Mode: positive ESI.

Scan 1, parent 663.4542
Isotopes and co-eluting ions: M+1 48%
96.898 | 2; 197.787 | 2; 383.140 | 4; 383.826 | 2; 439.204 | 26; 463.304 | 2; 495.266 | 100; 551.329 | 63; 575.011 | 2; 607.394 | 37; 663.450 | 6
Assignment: [M+H]+ of C42H63O4P, probably Tris(2,4-di-tert-butylphenyl)phosphate, CC(C)(C)c1ccc(OP(=O)(Oc2ccc(C(C)(C)C)cc2C(C)(C)C)Oc2ccc(C(C)(C)C)cc2C(C)(C)C)c(C(C)(C)C)c1. Observed at 19.6 min. Collision energy 25.

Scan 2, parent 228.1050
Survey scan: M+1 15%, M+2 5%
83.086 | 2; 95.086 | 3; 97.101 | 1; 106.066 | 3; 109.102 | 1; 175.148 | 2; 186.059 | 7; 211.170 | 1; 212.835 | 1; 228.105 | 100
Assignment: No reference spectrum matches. No confident formula. Precursor loses C3H6 to 186.059. Small ions: 109.102 C8H13+, 106.066 C7H8N+, 97.101 C7H13+, 95.086 C7H11+, 83.086 C6H11+. Observed at 19.6 min. Collision energy 25.

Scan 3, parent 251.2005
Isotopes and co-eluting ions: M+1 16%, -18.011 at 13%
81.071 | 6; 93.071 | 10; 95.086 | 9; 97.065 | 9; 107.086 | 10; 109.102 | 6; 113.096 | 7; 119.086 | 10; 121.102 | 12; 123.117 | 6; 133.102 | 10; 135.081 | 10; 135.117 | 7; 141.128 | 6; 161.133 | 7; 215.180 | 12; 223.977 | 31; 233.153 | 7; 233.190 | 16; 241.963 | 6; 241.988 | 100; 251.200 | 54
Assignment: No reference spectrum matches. No confident formula. Precursor loses H2O to 233.190, 2 H2O to 215.180. Small ions: 161.133 C12H17+, 141.128 C9H17O+, 135.117 C10H15+, 135.081 C9H11O+, 133.102 C10H13+, 123.117 C9H15+, 121.102 C9H13+, 119.086 C9H11+, 113.096 C7H13O+, 109.102 C8H13+, 107.086 C8H11+, 97.065 C6H9O+, 95.086 C7H11+, 93.071 C7H9+, 81.071 C6H9+. Observed at 19.6 min. Collision energy 25.

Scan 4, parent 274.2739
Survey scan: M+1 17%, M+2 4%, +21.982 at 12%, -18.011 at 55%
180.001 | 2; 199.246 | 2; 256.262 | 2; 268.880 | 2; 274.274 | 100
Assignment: Tentative composition C16H36NO2+. This scan alone may not settle the call. Observed at 19.7 min. Collision energy 25.

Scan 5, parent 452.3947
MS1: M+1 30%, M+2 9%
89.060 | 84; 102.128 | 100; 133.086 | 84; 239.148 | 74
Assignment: Tentative composition C24H54NO6+. Observed at 19.7 min. Collision energy 25.

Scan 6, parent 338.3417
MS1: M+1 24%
81.071 | 22 = C6H9+; 83.086 | 23 = C6H11+; 88.113 | 82 = C5H14N+; 95.086 | 21 = C7H11+; 97.102 | 31 = C7H13+; 100.076 | 9 = C5H10NO+; 109.102 | 14 = C8H13+; 111.081 | 10 = C7H11O+; 111.117 | 18 = C8H15+; 114.092 | 12 = C6H12NO+; 121.102 | 12 = C9H13+; 123.117 | 9 = C9H15+; 125.096 | 11 = C8H13O+; 125.133 | 9 = C9H17+; 128.107 | 12 = C7H14NO+; 135.117 | 25 = C10H15+; 139.112 | 9 = C9H15O+; 149.133 | 16 = C11H17+; 163.148 | 8; 303.305 | 33; 321.315 | 31; 338.342 | 100 = precursor
Assignment: Likely formula C22H43NO ([M+H]+, ion C22H44NO+). Likely class: Fatty Acyls. Observed at 19.7 min. Collision energy 25.

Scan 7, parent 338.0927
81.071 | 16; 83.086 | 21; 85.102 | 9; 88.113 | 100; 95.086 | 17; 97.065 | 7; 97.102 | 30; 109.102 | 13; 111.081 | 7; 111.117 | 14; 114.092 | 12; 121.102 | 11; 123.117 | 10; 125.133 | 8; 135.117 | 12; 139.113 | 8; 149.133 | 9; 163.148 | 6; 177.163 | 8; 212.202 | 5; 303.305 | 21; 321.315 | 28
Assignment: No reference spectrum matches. No confident formula. Small ions: 139.113 C9H15O+, 135.117 C10H15+, 125.133 C9H17+, 123.117 C9H15+, 121.102 C9H13+, 114.092 C6H12NO+, 111.117 C8H15+, 111.081 C7H11O+, 109.102 C8H13+, 97.102 C7H13+, 97.065 C6H9O+, 95.086 C7H11+, 88.113 C5H14N+, 85.102 C6H13+, 83.086 C6H11+, 81.071 C6H9+. The spectrum may be mixed. Observed at 19.7 min. Collision energy 25.

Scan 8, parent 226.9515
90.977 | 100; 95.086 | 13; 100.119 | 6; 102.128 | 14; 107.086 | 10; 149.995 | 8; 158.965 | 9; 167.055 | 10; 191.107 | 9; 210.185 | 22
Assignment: Likely salt cluster ion: C3HO4F3Na3+. The spectrum may be mixed. Observed at 19.7 min. Collision energy 25.

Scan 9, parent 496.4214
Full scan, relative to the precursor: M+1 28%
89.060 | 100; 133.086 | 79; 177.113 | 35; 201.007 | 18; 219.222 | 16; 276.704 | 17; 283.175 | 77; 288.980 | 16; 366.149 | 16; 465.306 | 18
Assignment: Likely formula C26H54O7 ([M+NH4]+, ion C26H58NO7+). Observed at 19.7 min. Collision energy 25.
Chance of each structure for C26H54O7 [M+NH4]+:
  3,6,9,12,15,18-Hexaoxadotriacontan-1-ol, CCCCCCCCCCCCCCOCCOCCOCCOCCOCCOCCO (0.30)
  CCCCCCCCCCCCC(C)OCCOCCOCCOCCOCCOCCO (in silico) (0.07)
  other (0.63)

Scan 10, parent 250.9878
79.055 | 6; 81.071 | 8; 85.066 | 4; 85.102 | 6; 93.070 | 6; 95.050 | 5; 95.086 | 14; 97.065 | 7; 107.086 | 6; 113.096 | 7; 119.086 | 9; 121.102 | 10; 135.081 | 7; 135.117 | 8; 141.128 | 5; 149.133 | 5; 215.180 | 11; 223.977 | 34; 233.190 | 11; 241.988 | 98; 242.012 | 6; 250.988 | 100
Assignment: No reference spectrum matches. No confident formula. Small ions: 95.050 C6H7O+. The spectrum may be mixed. Observed at 19.7 min. Collision energy 25.

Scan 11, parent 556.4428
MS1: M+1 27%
89.060 | 96 = C4H9O2+; 123.069 | 18; 133.086 | 100 = C6H13O3+; 177.113 | 33 = C8H17O4+; 220.118 | 16; 311.296 | 26; 371.228 | 34
Assignment: Likely Octaethylene glycol monododecyl ether, CCCCCCCCCCCCOCCOCCOCCOCCOCCOCCOCCOCCO or a close isomer (C28H58O9, [M+NH4]+). Observed at 19.7 min. Collision energy 25.
Chance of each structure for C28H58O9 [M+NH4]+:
  Octaethylene glycol monododecyl ether, CCCCCCCCCCCCOCCOCCOCCOCCOCCOCCOCCOCCO (0.74)
  other (0.26)

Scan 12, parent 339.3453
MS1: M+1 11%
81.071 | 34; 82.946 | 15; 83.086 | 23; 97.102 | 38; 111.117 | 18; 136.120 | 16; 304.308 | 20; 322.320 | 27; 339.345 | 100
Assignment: Composition C22H44NO+; not identified further. What was isolated is the M+1 isotope of that ion. Observed at 19.7 min. Collision energy 25.

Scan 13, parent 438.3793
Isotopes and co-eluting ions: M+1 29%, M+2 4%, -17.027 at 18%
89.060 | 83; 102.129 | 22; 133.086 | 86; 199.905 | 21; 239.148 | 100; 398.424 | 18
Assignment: Composition C23H52NO6+; not identified further. Likely class: Organooxygen compounds. Observed at 19.7 min. Collision energy 25.

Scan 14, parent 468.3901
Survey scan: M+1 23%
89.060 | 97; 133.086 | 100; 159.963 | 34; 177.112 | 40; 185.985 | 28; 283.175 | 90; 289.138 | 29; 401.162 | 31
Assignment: Tentative composition C24H54NO7+. This scan alone may not settle the call. Observed at 19.7 min. Collision energy 25.

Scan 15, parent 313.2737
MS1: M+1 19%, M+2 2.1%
81.070 | 24 = C6H9+; 83.086 | 24 = C6H11+; 85.102 | 36 = C6H13+; 95.086 | 65 = C7H11+; 156.064 | 28; 271.226 | 31; 313.275 | 100 = precursor
Assignment: Tentatively the lipid MG 16:0 (C19H38O4, [M+H-H2O]+). Observed at 19.7 min. Collision energy 25.

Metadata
Source: Homo sapiens
MS platform: Thermo Q Exactive Orbitrap
This injection: blank injection
This injection: material: renal cancer cells; extract: methanol-chloroform lipid extraction; genotype: control shRNA (shNC); strain: RCC4; medium: DMEM with 10% fetal bovine serum; method: positive ion mode
Dataset: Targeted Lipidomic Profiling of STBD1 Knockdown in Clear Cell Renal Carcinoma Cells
